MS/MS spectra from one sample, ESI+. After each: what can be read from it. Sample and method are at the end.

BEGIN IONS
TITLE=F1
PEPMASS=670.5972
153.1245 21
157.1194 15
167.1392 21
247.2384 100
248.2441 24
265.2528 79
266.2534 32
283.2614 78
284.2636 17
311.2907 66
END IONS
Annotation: Tentative composition C40H80NO6+. Some main peaks are unassigned, so the spectrum may be mixed. RT = 13.1 min

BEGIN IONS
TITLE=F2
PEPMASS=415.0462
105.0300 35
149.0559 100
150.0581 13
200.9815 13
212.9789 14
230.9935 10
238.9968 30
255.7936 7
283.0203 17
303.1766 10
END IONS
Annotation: Tentative composition C15H16ClN4O6S+. (p = 0.68). RT = 13.6 min.
Annotated peaks: 105.0300 = C2H5N2O3+; 149.0559 = C4H9N2O4+
Ranked candidates for C15H15ClN4O6S [M+H]+: CCOC(=O)c1ccccc1S(=O)(=O)NC(=O)Nc1nc(Cl)cc(OC)n1 47%; none of these 53%

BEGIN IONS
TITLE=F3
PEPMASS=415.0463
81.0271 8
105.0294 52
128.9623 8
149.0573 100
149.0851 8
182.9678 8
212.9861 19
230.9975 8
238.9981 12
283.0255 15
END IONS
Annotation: Tentative composition C15H16ClN4O6S+. (p = 0.57). RT = 13.6 min.
Annotated peaks: 105.0294 = C2H5N2O3+; 149.0573 = C7H7N3O+•; 182.9678 = C4H4ClO6+; 238.9981 = C5H8ClN4O3S+
Ranked candidates for C15H15ClN4O6S [M+H]+: COc1cc(Cl)nc(NC(=O)NS(=O)(=O)CCOC(=O)c2ccccc2)n1 21%; none of these 79%

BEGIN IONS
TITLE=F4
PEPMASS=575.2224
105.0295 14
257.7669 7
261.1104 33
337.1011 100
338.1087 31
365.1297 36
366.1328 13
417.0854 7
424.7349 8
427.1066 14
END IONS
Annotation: Tentative composition C31H36NaO9+. A better scan would help confirm this. Some main peaks are unassigned, so the spectrum may be mixed. RT = 13.7 min

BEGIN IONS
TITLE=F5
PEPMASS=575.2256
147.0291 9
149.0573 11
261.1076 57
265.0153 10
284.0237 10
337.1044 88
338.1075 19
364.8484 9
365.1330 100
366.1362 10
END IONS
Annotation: Likely formula C31H36O9 ([M+Na]+, ion C31H36NaO9+). (p = 0.73). RT = 13.7 min.
Annotated peaks: 147.0291 = C5H7O5+; 149.0573 = C7H10NaO2+; 261.1076 = C13H18NaO4+; 365.1330 = C20H22NaO5+

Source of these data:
Sample origin: Homo sapiens
Instrument: maXis
Study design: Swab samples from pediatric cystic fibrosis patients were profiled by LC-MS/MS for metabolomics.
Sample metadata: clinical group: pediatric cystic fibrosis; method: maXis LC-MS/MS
Title: Pediatric CF samples
Keywords: Cystic fibrosis, pediatric
Repository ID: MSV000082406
